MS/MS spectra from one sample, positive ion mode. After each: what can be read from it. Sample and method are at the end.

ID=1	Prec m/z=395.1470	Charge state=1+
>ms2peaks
395.1469 | 100 precursor,
354.2013 | 7,
197.0817 | 6 C10H13O4+ (loss of C11H11NaO2),
180.9899 | 6,
173.1324 | 6 C13H17+,
157.1019 | 7 C12H13+,
149.0596 | 6 C9H9O2+,
131.0862 | 8 C10H11+,
99.0442 | 5 C5H7O2+,
95.0856 | 11 C7H11+,
83.0860 | 6 C6H11+,
81.0701 | 9 C6H9+,
71.0861 | 6 C5H11+,
69.0704 | 6 C5H9+
ID: Tentative composition C21H24NaO6+. (p = 0.65). Eluted at 5.1 min.

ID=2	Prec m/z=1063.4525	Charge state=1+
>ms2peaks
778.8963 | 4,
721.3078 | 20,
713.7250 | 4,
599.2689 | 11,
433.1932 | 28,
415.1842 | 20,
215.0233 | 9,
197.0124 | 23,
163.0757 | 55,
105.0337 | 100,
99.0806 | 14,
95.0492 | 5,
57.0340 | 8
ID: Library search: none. No formula scored well. Small ions: 99.0806 C6H11O+, 57.0340 C3H5O+. Eluted at 5.4 min.

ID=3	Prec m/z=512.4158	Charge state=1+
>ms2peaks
495.3900 | 10 C26H55O8+ (loss of NH3),
327.2021 | 10 C14H31O8+ (loss of C12H27N),
177.1124 | 20 C8H17O4+,
133.0861 | 62 C6H13O3+,
111.1171 | 6 C8H15+,
99.1170 | 7 C7H15+,
97.1013 | 5 C7H13+,
89.0599 | 100 C4H9O2+,
87.0443 | 5 C4H7O2+,
85.1014 | 31 C6H13+,
73.0652 | 5 C4H9O+,
71.0860 | 40 C5H11+,
57.0705 | 45 C4H9+
ID: [M+NH4]+ of C26H54O8; a weak lead is Dodecylheptaglycol, CCCCCCCCCCCCOCCOCCOCCOCCOCCOCCOCCO or something close to it. (p = 0.54). Eluted at 5.6 min.
Structure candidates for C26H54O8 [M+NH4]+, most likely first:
54% Dodecylheptaglycol, CCCCCCCCCCCCOCCOCCOCCOCCOCCOCCOCCO
46% something else

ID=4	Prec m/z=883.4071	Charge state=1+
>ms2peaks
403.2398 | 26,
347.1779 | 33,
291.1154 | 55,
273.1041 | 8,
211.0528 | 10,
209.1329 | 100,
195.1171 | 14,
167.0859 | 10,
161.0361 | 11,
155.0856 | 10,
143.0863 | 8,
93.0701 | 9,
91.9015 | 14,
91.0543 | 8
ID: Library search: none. No formula scored well. Small ions: 155.0856 C12H11+, 143.0863 C11H11+, 93.0701 C7H9+, 91.0543 C7H7+. Eluted at 5.2 min.

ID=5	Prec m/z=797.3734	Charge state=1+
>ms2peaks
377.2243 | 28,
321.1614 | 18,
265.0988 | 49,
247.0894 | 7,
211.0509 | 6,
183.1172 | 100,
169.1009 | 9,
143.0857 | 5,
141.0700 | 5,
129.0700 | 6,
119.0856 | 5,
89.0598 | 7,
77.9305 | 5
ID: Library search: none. No formula scored well. Small ions: 169.1009 C13H13+, 143.0857 C11H11+, 129.0700 C10H9+, 89.0598 C4H9O2+. Eluted at 5.2 min.

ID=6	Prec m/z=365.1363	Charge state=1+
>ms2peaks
365.1367 | 100 precursor,
347.2207 | 1,
319.2253 | 4,
163.0759 | 13 C10H11O2+,
151.1472 | 1,
149.0600 | 2 C9H9O2+,
123.0057 | 1 C4H4NaO3+,
109.1022 | 1 C8H13+,
105.0336 | 8 C7H5O+,
97.1016 | 1 C7H13+,
95.0854 | 1 C7H11+,
91.9070 | 1,
81.0701 | 1 C6H9+,
67.0548 | 1 C5H7+
ID: [M+Na]+ of C20H22O5; best candidate, uncertain: Di(propylene glycol) dibenzoate, CC(COCC(C)OC(=O)c1ccccc1)OC(=O)c1ccccc1. (p = 0.52). Eluted at 5.1 min.
Structure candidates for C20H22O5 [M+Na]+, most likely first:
52% Di(propylene glycol) dibenzoate, CC(COCC(C)OC(=O)c1ccccc1)OC(=O)c1ccccc1
7% 3-(3-benzoyloxypropoxy)propyl benzoate, O=C(OCCCOCCCOC(=O)c1ccccc1)c1ccccc1
41% something else

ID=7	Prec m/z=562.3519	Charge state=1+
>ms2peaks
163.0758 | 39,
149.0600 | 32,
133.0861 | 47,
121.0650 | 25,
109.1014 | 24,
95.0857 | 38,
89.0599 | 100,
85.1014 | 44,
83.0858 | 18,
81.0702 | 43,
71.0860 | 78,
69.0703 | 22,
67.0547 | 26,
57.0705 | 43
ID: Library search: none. Tentative formulas, best first: C28H53NO8P+ (score 0.16, explains 100%). Small ions: 133.0861 C6H13O3+, 121.0650 C8H9O+, 109.1014 C8H13+, 95.0857 C7H11+, 89.0599 C4H9O2+, 85.1014 C6H13+, 83.0858 C6H11+, 81.0702 C6H9+, 71.0860 C5H11+, 69.0703 C5H9+, 67.0547 C5H7+, 57.0705 C4H9+. Often a marker: 133.0861 (polyethylene glycol unit), 89.0599 (polyethylene glycol unit); isomers are possible. Eluted at 5.6 min.

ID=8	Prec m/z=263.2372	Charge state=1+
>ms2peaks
263.2373 | 100 precursor,
245.2267 | 63 C18H29+ (loss of H2O),
149.1327 | 17 C11H17+ (loss of C7H14O),
147.1169 | 19 C11H15+ (loss of C7H16O),
135.1169 | 17 C10H15+ (loss of C8H16O),
133.1013 | 25 C10H13+ (loss of C8H18O),
123.1170 | 21 C9H15+ (loss of C9H16O),
121.1013 | 23 C9H13+ (loss of C9H18O),
119.0857 | 18 C9H11+ (loss of C9H20O),
109.1013 | 44 C8H13+ (loss of C10H18O),
95.0857 | 57 C7H11+ (loss of C11H20O),
93.0700 | 16 C7H9+ (loss of C11H22O),
81.0702 | 56 C6H9+ (loss of C12H22O),
67.0547 | 29 C5H7+ (loss of C13H24O)
ID: Composition C18H31O+; not identified further. (p = 1.00). Eluted at 5.3 min.

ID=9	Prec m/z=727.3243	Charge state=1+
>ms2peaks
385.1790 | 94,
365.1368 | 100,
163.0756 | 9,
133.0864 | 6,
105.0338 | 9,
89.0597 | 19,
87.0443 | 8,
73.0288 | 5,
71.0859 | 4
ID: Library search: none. Tentative formulas, best first: C39H52O11P+ (score 0.17, explains 89%); C44H48NaO8+ (score 0.10, explains 86%). Small ions: 133.0864 C6H13O3+, 89.0597 C4H9O2+, 87.0443 C4H7O2+. Often a marker: 89.0597 (polyethylene glycol unit); isomers are possible. Eluted at 5.4 min.

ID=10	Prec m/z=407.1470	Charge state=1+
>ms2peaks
407.1474 | 100 precursor,
389.2699 | 9,
157.0860 | 6 C8H13O3+,
145.1018 | 6 C11H13+,
133.0856 | 8,
125.0951 | 6,
107.0855 | 8 C8H11+,
95.0856 | 12 C7H11+,
89.0601 | 7,
87.0441 | 7 C4H7O2+,
83.0853 | 6 C6H11+,
81.0698 | 8 C6H9+,
59.0497 | 7 C3H7O+,
50.0531 | 4
ID: Tentative composition C22H24NaO6+. This scan alone may not settle the call. (p = 0.70). Eluted at 5.1 min.

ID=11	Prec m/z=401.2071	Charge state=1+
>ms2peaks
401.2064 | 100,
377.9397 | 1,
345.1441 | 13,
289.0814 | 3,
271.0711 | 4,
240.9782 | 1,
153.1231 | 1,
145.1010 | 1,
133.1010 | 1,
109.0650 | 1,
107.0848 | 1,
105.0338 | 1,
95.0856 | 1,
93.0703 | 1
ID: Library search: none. Tentative formulas, best first: C22H29N2O5+ (score 0.75, explains 72%). Top candidate: [M+H]+ of C22H28N2O5. Assuming C22H29N2O5+: assigned ions: 345.1441 C18H21N2O5+, 289.0814 C14H13N2O5+, 271.0711 C14H11N2O4+, 145.1010 C11H13+, 133.1010 C10H13+, 109.0650 C7H9O+, 107.0848 C8H11+, 105.0338 C7H5O+, 95.0856 C7H11+, 93.0703 C7H9+. Mass differences fit C4H8 to 345.1441. Eluted at 5.1 min.

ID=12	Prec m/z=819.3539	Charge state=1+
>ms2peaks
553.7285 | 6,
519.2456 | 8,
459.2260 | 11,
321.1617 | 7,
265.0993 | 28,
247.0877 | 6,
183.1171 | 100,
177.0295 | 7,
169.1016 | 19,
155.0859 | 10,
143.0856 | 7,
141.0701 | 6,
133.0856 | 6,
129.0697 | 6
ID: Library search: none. No formula scored well. Small ions: 169.1016 C13H13+, 155.0859 C12H11+, 143.0856 C11H11+, 141.0701 C11H9+, 129.0697 C10H9+. Eluted at 5.1 min.

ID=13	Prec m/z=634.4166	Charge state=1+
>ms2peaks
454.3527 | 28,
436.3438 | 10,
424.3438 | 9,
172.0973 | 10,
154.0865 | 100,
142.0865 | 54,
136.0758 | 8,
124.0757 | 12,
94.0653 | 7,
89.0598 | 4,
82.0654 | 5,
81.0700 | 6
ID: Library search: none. Tentative formulas, best first: C32H60NO11+ (score 0.78, explains 98%). Assuming C32H60NO11+: fragment formulas: 454.3527 C26H48NO5+, 436.3438 C26H46NO4+, 424.3438 C25H46NO4+, 172.0973 C8H14NO3+, 154.0865 C8H12NO2+, 89.0598 C4H9O2+, 81.0700 C6H9+. Mass differences fit C6H12O6 to 454.3527. Eluted at 5.4 min.

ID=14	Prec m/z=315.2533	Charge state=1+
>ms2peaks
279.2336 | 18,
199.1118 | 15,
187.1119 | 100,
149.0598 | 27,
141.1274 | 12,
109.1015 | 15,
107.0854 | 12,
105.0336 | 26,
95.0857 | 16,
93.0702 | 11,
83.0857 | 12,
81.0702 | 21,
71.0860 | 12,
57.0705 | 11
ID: Composition C18H35O4+; not identified further. Eluted at 5.1 min.

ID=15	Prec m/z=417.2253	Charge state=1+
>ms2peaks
417.2233 | 100 precursor,
399.3237 | 7,
381.3136 | 6,
374.3267 | 17,
261.1099 | 11 C13H18NaO4+ (loss of C9H16O2),
133.1011 | 4 C10H13+,
133.0859 | 5,
95.0857 | 6 C7H11+,
89.0596 | 5,
86.0601 | 11,
85.1012 | 4 C6H13+,
81.0702 | 7 C6H9+,
71.0858 | 7 C5H11+,
57.0704 | 7 C4H9+
ID: Tentative composition C22H34NaO6+. (p = 0.55). Eluted at 5.3 min.

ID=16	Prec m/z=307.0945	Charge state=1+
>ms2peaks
307.0943 | 73 precursor,
165.1272 | 7,
163.0757 | 100 C10H11O2+ (loss of C7H5NaO2),
149.0598 | 7 C9H9O2+ (loss of C8H7NaO2),
123.1173 | 7,
121.1018 | 6 C9H13+ (loss of C8H3NaO4),
109.1015 | 9,
105.0336 | 42 C7H5O+,
95.0858 | 20 C7H11+,
81.0702 | 20 C6H9+,
71.0859 | 6 C5H11+,
69.0704 | 5 C5H9+,
67.0547 | 11 C5H7+,
57.0705 | 6 C4H9+
ID: Likely formula C17H16O4 ([M+Na]+, ion C17H16NaO4+). (p = 0.89). Eluted at 5.2 min.
Structure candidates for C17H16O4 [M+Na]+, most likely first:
47% CC(COC(=O)c1ccccc1)OC(=O)c1ccccc1
14% 3-benzoyloxypropyl benzoate, O=C(OCCCOC(=O)c1ccccc1)c1ccccc1
39% something else

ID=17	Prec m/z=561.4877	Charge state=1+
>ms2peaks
561.4869 | 100 precursor,
133.0861 | 21,
123.1172 | 16 C9H15+,
121.0650 | 23 C8H9O+,
109.1014 | 33 C8H13+,
95.0857 | 57 C7H11+,
89.0599 | 50,
87.0443 | 14 C4H7O2+,
83.0859 | 20 C6H11+,
81.0702 | 49 C6H9+,
73.0288 | 17 C3H5O2+,
69.0703 | 19 C5H9+,
67.0547 | 36 C5H7+,
57.0705 | 16 C4H9+
ID: Tentative composition C36H65O4+. (p = 0.56). Eluted at 5.4 min.

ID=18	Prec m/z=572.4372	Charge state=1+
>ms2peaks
403.9064 | 4,
357.9466 | 4,
261.9972 | 4,
184.0729 | 6,
177.1123 | 14 C8H17O4+,
133.0860 | 62 C6H13O3+,
117.0914 | 5 C6H13O2+,
89.0599 | 100 C4H9O2+,
87.0444 | 11 C4H7O2+,
85.1013 | 20 C6H13+,
83.0862 | 5 C6H11+,
71.0860 | 19 C5H11+,
59.0497 | 7 C3H7O+,
57.0704 | 23 C4H9+
ID: [M+NH4]+ of C28H58O10; a weak lead is CCCCCCCCCCOCCOCCOCCOCCOCCOCCOCCOCCOCCO or something close to it. (p = 0.52). Eluted at 5.3 min.
Structure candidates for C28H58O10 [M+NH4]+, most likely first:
52% CCCCCCCCCCOCCOCCOCCOCCOCCOCCOCCOCCOCCO
4% CC(C)CCCCCCCOCCOCCOCCOCCOCCOCCOCCOCCOCCO
44% something else

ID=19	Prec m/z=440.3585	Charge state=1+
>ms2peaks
423.3315 | 15 C22H47O7+ (loss of NH3),
364.8912 | 7,
285.8774 | 6,
283.1768 | 12,
177.1125 | 16 C8H17O4+,
163.0751 | 13 C10H11O2+,
133.0861 | 51 C6H13O3+,
105.0338 | 14 C7H5O+,
95.0859 | 9 C7H11+,
89.0599 | 100 C4H9O2+,
85.1014 | 25 C6H13+,
81.0703 | 7 C6H9+,
71.0859 | 24 C5H11+,
57.0704 | 22 C4H9+
ID: [M+NH4]+ of C22H46O7; a weak lead is CCCCCCCCCCOCCOCCOCCOCCOCCOCCO or something close to it. Likely class: Organooxygen compounds. (p = 0.62). Eluted at 5.3 min.
Structure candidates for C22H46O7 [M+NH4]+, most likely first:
62% CCCCCCCCCCOCCOCCOCCOCCOCCOCCO
6% CC(C)CCCCCCCOCCOCCOCCOCCOCCOCCO
32% something else

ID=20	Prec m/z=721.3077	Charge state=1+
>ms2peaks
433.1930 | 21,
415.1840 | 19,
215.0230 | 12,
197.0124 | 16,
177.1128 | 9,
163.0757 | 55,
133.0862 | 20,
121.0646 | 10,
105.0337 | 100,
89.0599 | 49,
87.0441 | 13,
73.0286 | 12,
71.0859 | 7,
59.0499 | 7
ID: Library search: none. No formula scored well. Small ions: 133.0862 C6H13O3+, 121.0646 C8H9O+, 89.0599 C4H9O2+, 87.0441 C4H7O2+, 73.0286 C3H5O2+, 71.0859 C5H11+. Often a marker: 133.0862 (polyethylene glycol unit), 89.0599 (polyethylene glycol unit); isomers are possible. Eluted at 5.4 min.

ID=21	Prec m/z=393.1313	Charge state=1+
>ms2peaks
393.1319 | 100 precursor,
329.2009 | 10,
311.1884 | 6,
173.0215 | 5 C8H6NaO3+,
159.1165 | 7 C12H15+,
157.1017 | 7 C12H13+,
109.1009 | 6 C8H13+,
107.0859 | 6 C8H11+,
99.0807 | 6 C6H11O+,
89.0597 | 6,
83.0858 | 7 C6H11+,
81.0701 | 13 C6H9+,
71.0859 | 15 C5H11+,
69.0703 | 6 C5H9+
ID: Tentative composition C21H22NaO6+. (p = 0.66). Eluted at 5.2 min.

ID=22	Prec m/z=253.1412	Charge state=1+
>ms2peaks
253.1411 | 100 precursor,
197.1339 | 8,
151.0760 | 10 C9H11O2+ (loss of C3H11NaO2),
121.1012 | 8 C9H13+ (loss of C3H9NaO4),
109.1011 | 14 C8H13+ (loss of C4H9NaO4),
107.0857 | 17 C8H11+ (loss of C4H11NaO4),
105.0704 | 8 C8H9+ (loss of C4H13NaO4),
95.0856 | 28 C7H11+ (loss of C5H11NaO4),
83.0858 | 13 C6H11+ (loss of C6H11NaO4),
81.0702 | 30 C6H9+ (loss of C6H13NaO4),
71.0859 | 23 C5H11+ (loss of C7H11NaO4),
69.0702 | 12 C5H9+ (loss of C7H13NaO4),
67.0548 | 9 C5H7+ (loss of C7H15NaO4),
57.0705 | 12 C4H9+ (loss of C8H13NaO4)
ID: Likely formula C12H22O4 ([M+Na]+, ion C12H22NaO4+). (p = 0.70). Eluted at 5.1 min.
Structure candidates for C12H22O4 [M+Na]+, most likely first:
18% 10-ethoxy-10-oxodecanoic acid, CCOC(=O)CCCCCCCCC(=O)O
5% Dodecanedioic acid, O=C(O)CCCCCCCCCCC(=O)O
77% something else

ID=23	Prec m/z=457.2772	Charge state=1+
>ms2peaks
457.2765 | 100 precursor,
397.2925 | 21,
291.1593 | 29,
265.1444 | 11,
149.0601 | 35 C9H9O2+,
131.0856 | 5 C10H11+,
129.0695 | 4 C10H9+,
109.1011 | 6 C8H13+,
107.0855 | 4 C8H11+,
105.0337 | 28 C7H5O+,
95.0854 | 5 C7H11+,
89.0595 | 5 C4H9O2+,
81.0699 | 4 C6H9+,
69.0702 | 5 C5H9+
ID: [M+Na]+ of C22H42O8; best candidate, uncertain: Bis[2-(2-butoxyethoxy)ethyl] hexandioate, CCCCOCCOCCOC(=O)CCCCC(=O)OCCOCCOCCCC. This ion alone may not settle the call. (p = 0.60). Eluted at 5.3 min.

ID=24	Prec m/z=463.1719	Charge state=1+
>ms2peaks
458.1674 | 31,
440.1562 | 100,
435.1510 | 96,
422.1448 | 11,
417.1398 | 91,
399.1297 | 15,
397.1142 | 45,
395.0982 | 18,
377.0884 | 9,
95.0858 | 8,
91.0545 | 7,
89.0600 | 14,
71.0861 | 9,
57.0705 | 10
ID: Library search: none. No formula scored well. Small ions: 95.0858 C7H11+, 91.0545 C7H7+, 89.0600 C4H9O2+, 71.0861 C5H11+, 57.0705 C4H9+. Eluted at 5.2 min.

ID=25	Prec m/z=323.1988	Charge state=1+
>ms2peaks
267.1364 | 6 C11H24O5P+ (loss of C4H8),
211.0733 | 23 C7H16O5P+ (loss of C8H16),
193.0628 | 5 C7H14O4P+ (loss of C8H18O),
155.0107 | 15 C3H8O5P+ (loss of C12H24),
137.0001 | 100 C3H6O4P+ (loss of C12H26O)
ID: Likely butyl 3-dibutoxyphosphorylpropanoate, CCCCOC(=O)CCP(=O)(OCCCC)OCCCC (C15H31O5P, [M+H]+). (p = 0.73). Eluted at 5.2 min.
Structure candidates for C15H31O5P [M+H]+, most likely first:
73% butyl 3-dibutoxyphosphorylpropanoate, CCCCOC(=O)CCP(=O)(OCCCC)OCCCC
27% something else

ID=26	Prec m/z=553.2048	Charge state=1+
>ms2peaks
553.2047 | 100 precursor,
333.0950 | 25 C15H18NaO7+,
233.0781 | 3 C11H14NaO4+,
227.2000 | 4 C14H27O2+,
221.0817 | 3 C12H13O4+,
177.1125 | 3 C8H17O4+,
150.0630 | 3,
149.0599 | 7 C9H9O2+,
133.0857 | 6 C6H13O3+,
105.0338 | 4 C7H5O+,
89.0599 | 14 C4H9O2+,
87.0442 | 4 C4H7O2+,
71.0859 | 6 C5H11+,
57.0703 | 5 C4H9+
ID: Likely formula C28H34O10 ([M+Na]+, ion C28H34NaO10+). This ion alone may not settle the call. (p = 0.90). Eluted at 5.4 min.

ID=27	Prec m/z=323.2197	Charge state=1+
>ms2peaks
323.2211 | 100 precursor,
305.2482 | 19,
305.2129 | 8,
155.0110 | 9,
137.0004 | 19,
109.1017 | 8 C8H13+,
99.0809 | 7 C6H11O+,
95.0856 | 13 C7H11+,
83.0858 | 8 C6H11+,
81.0702 | 12 C6H9+,
71.0859 | 12 C5H11+,
69.0703 | 8 C5H9+,
67.0549 | 9 C5H7+,
55.0549 | 8 C4H7+
ID: Tentative composition C17H32NaO4+. This ion alone may not settle the call. (p = 0.82). Eluted at 5.3 min.

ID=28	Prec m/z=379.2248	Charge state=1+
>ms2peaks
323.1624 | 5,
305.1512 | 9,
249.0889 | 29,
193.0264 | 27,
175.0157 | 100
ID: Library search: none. Tentative formulas, best first: C18H36O6P+ (score 0.37, explains 87%). Eluted at 5.1 min.

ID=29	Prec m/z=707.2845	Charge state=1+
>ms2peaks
419.1794 | 9,
401.1679 | 11,
365.1367 | 100 C20H22NaO5+,
197.0133 | 6,
163.0755 | 25 C10H11O2+,
133.0862 | 4,
105.0336 | 88 C7H5O+,
89.0600 | 7,
87.0445 | 5 C4H7O2+
ID: [2M+Na]+ of C20H22O5; a weak lead is Di(propylene glycol) dibenzoate, CC(COCC(C)OC(=O)c1ccccc1)OC(=O)c1ccccc1 or something close to it. This ion alone may not settle the call. (p = 0.51). Eluted at 5.3 min.

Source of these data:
Species: Homo sapiens
Instrument: Q Exactive
Time: day 10
Treatment: bacteriophage therapy with antibiotics
Extract: ethanol-water (1:1)
Method: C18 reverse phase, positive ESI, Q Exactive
Material: skin swab
Clinical group: Staphylococcus aureus device infection
Title: Bacteriophage
